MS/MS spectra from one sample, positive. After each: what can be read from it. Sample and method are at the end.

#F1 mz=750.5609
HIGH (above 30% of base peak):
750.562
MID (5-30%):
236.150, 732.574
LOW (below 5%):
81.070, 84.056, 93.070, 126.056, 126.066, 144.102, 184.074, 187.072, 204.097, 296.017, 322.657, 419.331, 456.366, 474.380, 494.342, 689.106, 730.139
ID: Fragments with one fitting formula: 144.102 C7H14NO2+, 126.056 C6H8NO2+, 93.070 C7H9+, 81.070 C6H9+. No formula scored well. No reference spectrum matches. It comes off at 578 s.

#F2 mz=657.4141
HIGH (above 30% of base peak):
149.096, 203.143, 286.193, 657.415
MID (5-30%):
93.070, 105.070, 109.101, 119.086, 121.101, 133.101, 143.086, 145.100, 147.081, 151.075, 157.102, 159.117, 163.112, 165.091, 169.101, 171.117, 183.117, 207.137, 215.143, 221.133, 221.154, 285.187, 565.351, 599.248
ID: Ion C42H57O6+, likely [M+H]+ of C42H56O6; structure open. Class: Prenol lipids. Estimated probability 0.80. It comes off at 579 s.
Fragment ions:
- 93.070: C7H9+
- 105.070: C8H9+
- 109.101: C8H13+
- 119.086: C9H11+
- 121.101: C9H13+
- 133.101: C10H13+
- 143.086: C11H11+
- 147.081: C10H11O+
- 149.096: C10H13O+
- 151.075: C9H11O2+
- 157.102: C12H13+
- 159.117: C12H15+
- 163.112: C11H15O+
- 165.091: C10H13O2+
- 169.101: C13H13+
- 171.117: C13H15+
- 183.117: C14H15+
- 203.143: C14H19O+
- 207.137: C13H19O2+
- 215.143: C15H19O+
- 221.133: C17H17+
- 221.154: C14H21O2+
- 286.193: C19H26O2+•
- 565.351: C35H49O6+
- 657.415: precursor

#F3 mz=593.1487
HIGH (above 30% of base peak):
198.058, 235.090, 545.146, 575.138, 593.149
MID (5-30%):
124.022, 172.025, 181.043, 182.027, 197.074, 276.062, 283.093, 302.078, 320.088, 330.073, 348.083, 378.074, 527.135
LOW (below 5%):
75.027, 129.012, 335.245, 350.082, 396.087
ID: Losses from the precursor: H2O to 575.138, CH4S to 545.146. Fragments with one fitting formula: 172.025 C6H6NO5+. Tentative formulas, best first: C32H25N4O6S+, score 0.17. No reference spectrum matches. It comes off at 580 s.

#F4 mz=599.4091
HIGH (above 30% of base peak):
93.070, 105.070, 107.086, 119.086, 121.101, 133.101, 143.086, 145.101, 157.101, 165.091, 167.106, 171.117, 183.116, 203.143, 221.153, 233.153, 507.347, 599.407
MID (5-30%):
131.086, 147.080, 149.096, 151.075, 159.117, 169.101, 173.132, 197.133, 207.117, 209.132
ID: Fragments with one fitting formula: 171.117 C13H15+, 169.101 C13H13+, 159.117 C12H15+, 157.101 C12H13+, 149.096 C10H13O+, 147.080 C10H11O+, 145.101 C11H13+, 143.086 C11H11+, 133.101 C10H13+, 131.086 C10H11+, 121.101 C9H13+, 119.086 C9H11+, 107.086 C8H11+, 105.070 C8H9+, 93.070 C7H9+. No formula scored well. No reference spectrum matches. It comes off at 583 s.

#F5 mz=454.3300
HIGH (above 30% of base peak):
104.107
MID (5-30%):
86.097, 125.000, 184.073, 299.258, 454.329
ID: Likely the lipid LPC O-14:0 (C22H48NO6P, [M+H]+). Estimated probability 0.80. It comes off at 584 s.
Fragment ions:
- 86.097: C5H12N+
- 104.107: C5H14NO+
- 125.000: C2H6O4P+
- 184.073: C5H15NO4P+
- 299.258: C18H35O3+
- 454.329: precursor

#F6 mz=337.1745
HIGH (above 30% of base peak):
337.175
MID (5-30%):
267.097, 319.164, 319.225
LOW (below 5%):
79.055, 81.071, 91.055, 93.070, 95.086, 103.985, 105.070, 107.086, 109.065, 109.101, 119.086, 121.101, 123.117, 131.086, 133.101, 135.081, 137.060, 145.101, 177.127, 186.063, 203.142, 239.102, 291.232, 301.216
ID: Losses from the precursor: H2O to 319.164. Fragments with one fitting formula: 145.101 C11H13+, 135.081 C9H11O+, 133.101 C10H13+, 131.086 C10H11+, 123.117 C9H15+, 121.101 C9H13+, 119.086 C9H11+, 109.101 C8H13+, 109.065 C7H9O+, 107.086 C8H11+, 105.070 C8H9+, 95.086 C7H11+, 93.070 C7H9+, 91.055 C7H7+, 81.071 C6H9+, 79.055 C6H7+. No formula scored well. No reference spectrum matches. It comes off at 584 s.

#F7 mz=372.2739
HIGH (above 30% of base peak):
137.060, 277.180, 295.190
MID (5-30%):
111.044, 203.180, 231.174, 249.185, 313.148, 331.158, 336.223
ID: Ion formula probably C20H38NO5+. Estimated probability 0.62. It comes off at 586 s.
Fragment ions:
- 111.044: C6H7O2+
- 137.060: C8H9O2+
- 203.180: C15H23+
- 277.180: C17H25O3+
- 295.190: C17H27O4+

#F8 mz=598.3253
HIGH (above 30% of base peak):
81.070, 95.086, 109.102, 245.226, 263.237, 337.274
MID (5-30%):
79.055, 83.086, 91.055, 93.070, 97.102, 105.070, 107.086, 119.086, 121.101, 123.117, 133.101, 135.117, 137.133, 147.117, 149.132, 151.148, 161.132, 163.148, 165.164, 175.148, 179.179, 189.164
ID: Tentatively the lipid SQMG 18:2 (C27H48O11S, [M+NH4]+). Estimated probability 0.57. It comes off at 590 s.
Fragment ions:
- 79.055: C6H7+
- 81.070: C6H9+
- 83.086: C6H11+
- 91.055: C7H7+
- 93.070: C7H9+
- 95.086: C7H11+
- 97.102: C7H13+
- 105.070: C8H9+
- 107.086: C8H11+
- 109.102: C8H13+
- 119.086: C9H11+
- 121.101: C9H13+
- 123.117: C9H15+
- 133.101: C10H13+
- 135.117: C10H15+
- 137.133: C10H17+
- 147.117: C11H15+
- 149.132: C11H17+
- 151.148: C11H19+
- 161.132: C12H17+
- 163.148: C12H19+
- 165.164: C12H21+
- 175.148: C13H19+
- 179.179: C13H23+
- 189.164: C14H21+
- 245.226: C18H29+
- 263.237: C18H31O+
- 337.274: C21H37O3+

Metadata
Source given for the study: environmental samples
Instrument: Q Exactive
Preparation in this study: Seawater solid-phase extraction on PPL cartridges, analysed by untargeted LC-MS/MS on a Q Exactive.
Extract: PPL solid-phase extraction
Material: coastal sea water DOM
Title: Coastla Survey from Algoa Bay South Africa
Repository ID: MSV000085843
